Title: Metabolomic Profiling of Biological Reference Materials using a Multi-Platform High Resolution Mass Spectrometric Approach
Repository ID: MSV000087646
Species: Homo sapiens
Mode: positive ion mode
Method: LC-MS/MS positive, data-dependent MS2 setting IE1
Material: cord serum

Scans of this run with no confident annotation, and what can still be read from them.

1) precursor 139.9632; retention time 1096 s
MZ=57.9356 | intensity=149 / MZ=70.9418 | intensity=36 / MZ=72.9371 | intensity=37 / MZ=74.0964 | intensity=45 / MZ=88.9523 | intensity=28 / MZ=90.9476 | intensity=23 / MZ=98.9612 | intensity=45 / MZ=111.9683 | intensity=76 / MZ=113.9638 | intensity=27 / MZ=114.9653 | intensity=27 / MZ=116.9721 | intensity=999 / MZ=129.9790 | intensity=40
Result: Likely inorganic or metal-containing ion.

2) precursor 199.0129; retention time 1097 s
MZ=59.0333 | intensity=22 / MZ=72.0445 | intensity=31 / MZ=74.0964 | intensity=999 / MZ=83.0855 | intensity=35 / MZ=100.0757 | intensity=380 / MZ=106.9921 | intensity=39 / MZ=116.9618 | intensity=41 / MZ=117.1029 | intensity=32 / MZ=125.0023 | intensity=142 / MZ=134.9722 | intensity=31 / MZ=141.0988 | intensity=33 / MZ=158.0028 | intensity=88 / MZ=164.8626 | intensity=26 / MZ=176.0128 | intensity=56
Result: Formula: undetermined. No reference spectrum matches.

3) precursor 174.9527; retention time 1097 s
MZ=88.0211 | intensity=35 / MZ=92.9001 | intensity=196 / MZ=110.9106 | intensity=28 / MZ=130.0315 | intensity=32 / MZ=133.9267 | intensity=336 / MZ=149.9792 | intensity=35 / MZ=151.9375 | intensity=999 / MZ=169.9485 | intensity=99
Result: Likely inorganic or metal-containing ion.

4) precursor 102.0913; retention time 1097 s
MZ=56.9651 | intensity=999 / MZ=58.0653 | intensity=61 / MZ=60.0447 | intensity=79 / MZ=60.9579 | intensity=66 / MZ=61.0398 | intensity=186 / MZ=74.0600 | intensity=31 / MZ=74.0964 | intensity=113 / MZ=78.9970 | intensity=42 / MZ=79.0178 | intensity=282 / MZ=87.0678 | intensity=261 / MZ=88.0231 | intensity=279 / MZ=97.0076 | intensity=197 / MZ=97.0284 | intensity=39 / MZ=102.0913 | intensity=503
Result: Ion formula C5H12NO+; adduct and structure open. Some main peaks are unassigned, so the spectrum may be mixed.

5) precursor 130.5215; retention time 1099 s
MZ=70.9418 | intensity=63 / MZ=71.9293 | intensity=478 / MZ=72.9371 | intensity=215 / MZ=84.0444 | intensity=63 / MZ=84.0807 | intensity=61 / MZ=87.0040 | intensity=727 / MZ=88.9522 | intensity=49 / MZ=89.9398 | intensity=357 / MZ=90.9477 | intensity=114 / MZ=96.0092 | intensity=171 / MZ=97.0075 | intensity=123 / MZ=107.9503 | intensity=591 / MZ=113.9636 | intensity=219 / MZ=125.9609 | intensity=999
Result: Likely inorganic or metal-containing ion.

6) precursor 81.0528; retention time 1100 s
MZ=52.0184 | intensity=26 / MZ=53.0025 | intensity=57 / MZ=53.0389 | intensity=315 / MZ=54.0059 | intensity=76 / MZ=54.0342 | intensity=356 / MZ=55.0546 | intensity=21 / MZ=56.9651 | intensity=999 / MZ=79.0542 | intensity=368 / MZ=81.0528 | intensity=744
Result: Formula: undetermined. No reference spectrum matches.

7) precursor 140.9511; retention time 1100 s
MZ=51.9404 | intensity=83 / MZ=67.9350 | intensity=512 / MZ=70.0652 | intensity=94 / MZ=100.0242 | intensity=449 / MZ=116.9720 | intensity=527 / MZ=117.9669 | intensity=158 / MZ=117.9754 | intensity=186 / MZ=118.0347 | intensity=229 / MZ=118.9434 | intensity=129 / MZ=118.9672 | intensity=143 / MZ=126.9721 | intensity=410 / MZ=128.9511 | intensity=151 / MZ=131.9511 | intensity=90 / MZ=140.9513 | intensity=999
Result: Likely inorganic or metal-containing ion.

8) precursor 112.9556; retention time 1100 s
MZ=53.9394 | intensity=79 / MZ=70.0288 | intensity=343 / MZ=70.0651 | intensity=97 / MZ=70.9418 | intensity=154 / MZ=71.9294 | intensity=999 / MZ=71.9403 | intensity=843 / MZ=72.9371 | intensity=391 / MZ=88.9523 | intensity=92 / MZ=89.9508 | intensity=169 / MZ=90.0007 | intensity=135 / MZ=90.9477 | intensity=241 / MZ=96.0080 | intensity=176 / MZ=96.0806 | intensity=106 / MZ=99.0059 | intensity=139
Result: Likely inorganic or metal-containing ion.

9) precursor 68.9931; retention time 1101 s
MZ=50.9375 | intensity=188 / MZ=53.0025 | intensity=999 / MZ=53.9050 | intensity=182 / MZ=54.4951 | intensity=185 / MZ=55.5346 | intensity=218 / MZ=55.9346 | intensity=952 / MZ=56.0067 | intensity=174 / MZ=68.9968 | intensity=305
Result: Likely inorganic or metal-containing ion. A better scan would help confirm this.

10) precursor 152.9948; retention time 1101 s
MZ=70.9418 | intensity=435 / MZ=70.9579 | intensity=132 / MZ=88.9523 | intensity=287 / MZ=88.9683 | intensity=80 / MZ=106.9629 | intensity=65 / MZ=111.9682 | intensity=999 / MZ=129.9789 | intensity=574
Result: Likely inorganic or metal-containing ion.

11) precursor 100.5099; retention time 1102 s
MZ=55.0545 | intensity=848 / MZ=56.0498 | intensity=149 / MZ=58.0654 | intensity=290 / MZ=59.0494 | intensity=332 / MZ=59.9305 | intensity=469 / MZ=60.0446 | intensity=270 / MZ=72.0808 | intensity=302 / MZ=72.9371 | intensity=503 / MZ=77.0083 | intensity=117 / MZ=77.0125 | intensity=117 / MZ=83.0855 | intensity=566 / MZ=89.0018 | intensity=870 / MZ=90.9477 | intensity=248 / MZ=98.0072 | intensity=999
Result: Formula: undetermined. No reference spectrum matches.

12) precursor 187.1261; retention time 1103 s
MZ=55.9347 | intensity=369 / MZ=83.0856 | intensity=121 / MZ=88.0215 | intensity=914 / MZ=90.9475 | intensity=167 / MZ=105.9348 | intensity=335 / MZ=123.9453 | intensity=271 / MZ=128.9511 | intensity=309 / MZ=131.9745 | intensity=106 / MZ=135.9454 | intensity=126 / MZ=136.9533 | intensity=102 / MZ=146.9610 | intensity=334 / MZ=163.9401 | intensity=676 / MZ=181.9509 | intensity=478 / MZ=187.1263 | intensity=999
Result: Ion formula C9H19N2S+; adduct and structure open. A better scan would help confirm this. Some main peaks are unassigned, so the spectrum may be mixed.

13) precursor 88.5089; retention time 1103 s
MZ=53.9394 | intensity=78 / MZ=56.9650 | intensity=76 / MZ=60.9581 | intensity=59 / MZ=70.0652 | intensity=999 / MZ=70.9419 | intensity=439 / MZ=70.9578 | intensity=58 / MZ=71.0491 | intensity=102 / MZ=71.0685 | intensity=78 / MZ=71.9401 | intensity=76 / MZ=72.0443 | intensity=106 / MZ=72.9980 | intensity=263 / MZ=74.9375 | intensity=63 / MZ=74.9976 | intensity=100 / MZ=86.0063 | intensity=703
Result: Formula: undetermined. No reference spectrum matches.

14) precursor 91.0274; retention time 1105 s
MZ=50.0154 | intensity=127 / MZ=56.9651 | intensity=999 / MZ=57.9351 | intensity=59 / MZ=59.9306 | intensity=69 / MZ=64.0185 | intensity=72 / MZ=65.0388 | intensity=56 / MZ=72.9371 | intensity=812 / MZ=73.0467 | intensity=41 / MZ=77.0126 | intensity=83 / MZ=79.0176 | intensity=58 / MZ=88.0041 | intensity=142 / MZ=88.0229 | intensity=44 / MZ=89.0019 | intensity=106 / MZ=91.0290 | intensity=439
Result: Low-mass fragments fit 64.0185 C4H2N+. Formula: undetermined. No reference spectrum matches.

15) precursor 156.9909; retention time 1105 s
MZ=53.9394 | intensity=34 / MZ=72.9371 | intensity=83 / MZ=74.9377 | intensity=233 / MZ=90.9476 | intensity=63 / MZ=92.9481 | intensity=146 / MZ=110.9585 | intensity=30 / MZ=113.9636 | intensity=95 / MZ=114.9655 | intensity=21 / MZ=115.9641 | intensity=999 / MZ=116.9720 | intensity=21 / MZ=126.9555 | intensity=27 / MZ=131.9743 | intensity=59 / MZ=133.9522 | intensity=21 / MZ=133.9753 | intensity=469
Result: Likely inorganic or metal-containing ion.
